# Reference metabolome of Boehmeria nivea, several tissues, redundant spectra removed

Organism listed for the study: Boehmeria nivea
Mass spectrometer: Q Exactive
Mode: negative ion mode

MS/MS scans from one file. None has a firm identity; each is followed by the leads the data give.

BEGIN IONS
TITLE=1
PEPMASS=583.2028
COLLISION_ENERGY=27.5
59.014 5 C2H3O2-
61.988 5
69.035 6 C4H5O-
73.029 9 C3H5O2-
96.960 8
97.029 79 C5H5O2-
123.009 8
123.082 4 C8H11O-
141.092 39 C8H13O2-
153.092 19 C9H13O2-
155.108 30 C9H15O2-
171.103 34 C9H15O3-
185.081 7
197.081 8
199.098 32 C10H15O4-
215.092 100 C10H15O5-
583.203 32 C27H35O14- precursor
END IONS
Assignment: Ion formula probably C27H35O14-. Confidence 0.84.

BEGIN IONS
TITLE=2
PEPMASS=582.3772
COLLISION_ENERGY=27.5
59.014 22 C2H3O2-
61.988 7
71.014 5 C3H3O2-
78.959 31 O3P-
79.957 5
80.965 25
94.981 5
96.960 19
115.921 4
152.996 6 C3H6O5P-
168.043 4 C4H11NO4P-
224.069 5
283.264 100 C18H35O2-
284.267 6
508.341 76
509.346 4
END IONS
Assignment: A weak lead: LPC 18:0, C26H54NO7P, [M+CH3COO]-. Confidence 0.64.

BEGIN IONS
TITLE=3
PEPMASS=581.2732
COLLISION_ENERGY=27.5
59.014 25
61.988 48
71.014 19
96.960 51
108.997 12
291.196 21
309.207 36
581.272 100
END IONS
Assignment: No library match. No formula scored well. Fragments with one fitting formula: 71.014 C3H3O2-, 59.014 C2H3O2-.

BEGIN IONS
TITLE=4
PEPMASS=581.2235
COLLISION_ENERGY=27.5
59.014 100 C2H3O2-
269.082 7
299.093 4 C17H15O5-
311.092 7 C18H15O5-
314.116 11 C18H18O5-•
326.115 7
329.139 42
341.139 26
END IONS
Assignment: Ion formula probably C28H37O13-. Confidence 0.83.

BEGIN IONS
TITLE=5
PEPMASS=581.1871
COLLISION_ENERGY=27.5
59.014 29 C2H3O2-
71.014 13 C3H3O2-
85.029 11 C4H5O2-
121.030 23 C7H5O2-
122.037 11 C7H6O2-•
123.045 9 C7H7O2-
133.029 9 C8H5O2-
149.024 86 C8H5O3-
150.032 86 C8H6O3-•
151.040 26 C8H7O3-
163.040 9 C9H7O3-
164.048 50 C9H8O3-•
165.019 12 C8H5O4-
165.056 89 C9H9O3-
179.071 11 C10H11O3-
181.050 20 C9H9O4-
193.014 20 C9H5O5-
195.066 34 C10H11O4-
208.038 50 C10H8O5-•
223.061 89 C11H11O5-
265.072 12 C13H13O6-
329.139 11 C19H21O5-
389.160 20
419.134 100
473.181 43
491.191 19
533.201 16
581.185 35 C27H33O14- precursor
END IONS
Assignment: Ion C27H33O14-, likely [M-H]- of C27H34O14; structure open. Confidence 0.97.

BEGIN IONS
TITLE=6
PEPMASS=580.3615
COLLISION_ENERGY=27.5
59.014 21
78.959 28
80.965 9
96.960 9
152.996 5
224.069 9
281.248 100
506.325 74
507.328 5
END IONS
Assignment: Composition C28H55NO9P-; not identified further.

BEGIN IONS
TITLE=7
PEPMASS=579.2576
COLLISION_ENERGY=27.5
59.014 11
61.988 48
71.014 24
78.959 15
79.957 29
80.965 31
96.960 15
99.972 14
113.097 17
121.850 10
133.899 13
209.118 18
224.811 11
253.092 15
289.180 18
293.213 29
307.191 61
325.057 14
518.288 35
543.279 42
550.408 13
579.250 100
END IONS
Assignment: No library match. No formula scored well. Fragments with one fitting formula: 113.097 C7H13O-, 71.014 C3H3O2-, 59.014 C2H3O2-.

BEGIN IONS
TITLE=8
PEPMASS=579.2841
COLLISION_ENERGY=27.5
61.988 9
71.014 6 C3H3O2-
78.959 9
78.986 5 CH3O2S-
79.957 11
80.965 59 HO3S-
94.981 13 CH3O3S-
96.960 100 HO4S-
134.976 4 C3H3O4S-
148.991 5 C4H5O4S-
152.985 5
164.986 11 C4H5O5S-
225.007 11 C6H9O7S-
281.248 14
481.257 6
506.325 12
579.284 91 C27H47O11S- precursor
END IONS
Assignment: Likely the lipid SQMG 18:2 (C27H48O11S, [M-H]-). Confidence 0.81.

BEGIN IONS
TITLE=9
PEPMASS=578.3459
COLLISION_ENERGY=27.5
59.014 21 C2H3O2-
78.959 20 O3P-
80.965 5
224.069 9 C7H15NO5P-
279.233 100
280.236 5
504.309 75 C25H47NO7P- (C3H6O2 lost)
505.313 5
END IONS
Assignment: Ion formula probably C28H53NO9P-. Likely class: Glycerophospholipids. Confidence 0.90.

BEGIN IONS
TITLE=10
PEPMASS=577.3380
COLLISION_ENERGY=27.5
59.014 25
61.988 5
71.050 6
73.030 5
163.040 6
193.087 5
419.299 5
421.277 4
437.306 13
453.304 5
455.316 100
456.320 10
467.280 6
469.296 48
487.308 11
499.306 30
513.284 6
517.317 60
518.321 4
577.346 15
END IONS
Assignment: Composition C32H49O9-; not identified further.

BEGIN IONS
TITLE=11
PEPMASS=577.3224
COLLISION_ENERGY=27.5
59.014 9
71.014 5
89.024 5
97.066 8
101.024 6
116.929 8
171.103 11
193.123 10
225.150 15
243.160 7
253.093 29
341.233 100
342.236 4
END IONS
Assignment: Composition C28H49O12-; not identified further.

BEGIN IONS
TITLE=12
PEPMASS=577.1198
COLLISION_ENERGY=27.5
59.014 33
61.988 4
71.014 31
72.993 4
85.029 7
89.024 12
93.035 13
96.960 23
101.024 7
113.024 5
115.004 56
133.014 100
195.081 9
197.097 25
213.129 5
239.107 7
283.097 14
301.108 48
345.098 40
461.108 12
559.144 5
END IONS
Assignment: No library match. No formula scored well. Fragments with one fitting formula: 115.004 C4H3O4-, 101.024 C4H5O3-, 93.035 C6H5O-, 89.024 C3H5O3-, 85.029 C4H5O2-, 71.014 C3H3O2-, 59.014 C2H3O2-.

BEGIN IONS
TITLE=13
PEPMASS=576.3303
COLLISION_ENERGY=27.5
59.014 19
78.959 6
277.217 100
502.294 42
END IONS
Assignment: Ion formula probably C28H51NO9P-.

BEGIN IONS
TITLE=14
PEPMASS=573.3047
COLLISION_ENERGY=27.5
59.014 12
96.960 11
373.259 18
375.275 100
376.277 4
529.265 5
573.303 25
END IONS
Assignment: Ion C26H50ClO11-, likely [M+Cl]- of C26H50O11; structure open.

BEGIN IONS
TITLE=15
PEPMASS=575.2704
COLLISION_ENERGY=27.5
55.019 6 C3H3O-
57.034 4 C3H5O-
59.014 100 C2H3O2-
69.035 4 C4H5O-
71.014 67 C3H3O2-
72.993 4 C2HO3-
73.029 18 C3H5O2-
83.014 13 C4H3O2-
85.029 28 C4H5O2-
89.024 28 C3H5O3-
95.014 6 C5H3O2-
96.960 4
99.009 8 C4H3O3-
101.024 63 C4H5O3-
113.024 33 C5H5O3-
119.035 11 C4H7O4-
125.025 4 C6H5O3-
143.035 7 C6H7O4-
159.030 4 C6H7O5-
161.046 23 C6H9O5-
179.056 7 C6H11O6-
371.207 15
413.219 11 C21H33O8- (C6H10O5 lost)
533.260 100
534.263 6
575.269 29 C27H43O13- precursor
END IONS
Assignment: Ion C27H43O13-, likely [M-H]- of C27H44O13; structure open. Confidence 0.94.

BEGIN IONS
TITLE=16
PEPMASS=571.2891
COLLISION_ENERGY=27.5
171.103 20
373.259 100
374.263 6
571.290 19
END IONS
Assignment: Ion formula probably C26H48ClO11-.

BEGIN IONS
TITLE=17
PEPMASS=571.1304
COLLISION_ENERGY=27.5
96.960 15
108.022 58 C6H4O2-•
109.030 10 C6H5O2-
152.012 47 C7H4O4-•
153.019 25 C7H5O4-
285.061 100
END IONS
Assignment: Composition C24H27O16-; not identified further. Likely class: Organooxygen compounds. Confidence 0.92.

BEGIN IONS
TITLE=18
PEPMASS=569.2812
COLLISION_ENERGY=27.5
59.014 24 C2H3O2-
61.988 12
71.014 21 C3H3O2-
73.029 4 C3H5O2-
85.029 7 C4H5O2-
87.045 100 C4H7O2-
89.024 14 C3H5O3-
96.960 4
101.024 13 C4H5O3-
113.025 5 C5H5O3-
131.035 7 C5H7O4-
421.207 10
509.260 65
510.264 5
END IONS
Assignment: Ion formula probably C25H45O14-. Confidence 0.82.

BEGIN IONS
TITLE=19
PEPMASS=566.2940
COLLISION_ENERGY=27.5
73.041 5 C2H5N2O-
81.046 3 C4H5N2-
93.046 10 C5H5N2-
110.072 25 C5H8N3-
112.052 3 C4H6N3O-
115.051 4 C4H7N2O2-
129.103 4 C6H13N2O-
130.062 6 C4H8N3O2-
136.052 2 C6H6N3O-
137.036 7 C6H5N2O2-
154.062 62 C6H8N3O2-
168.114 4 C8H14N3O-
172.073 9 C6H10N3O3-
223.156 8
225.161 2
242.187 3
267.146 8 C11H23O7-
285.156 3 C11H25O8-
336.240 7 C16H34NO6-
393.261 5
536.284 13 C24H38N7O7- (CH2O lost)
548.282 3
566.294 100 C25H40N7O8- precursor
END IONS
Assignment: Ion formula probably C25H40N7O8-. Confidence 0.57.
Chance of each structure for C25H41N7O8 [M-H]-: CC(=O)NC(CO)C(=O)NC(C)C(=O)NC(C(=O)NC(CC(C)C)C(=O)NC(Cc1cnc[nH]1)C(=O)O)C(C)C (0.06) | CCC(C)C(NC(=O)CN)C(=O)NC(CCC(=O)O)C(=O)NC(C(=O)NC(Cc1cnc[nH]1)C(=O)O)C(C)CC (in silico) (0.05) | not listed (0.89)
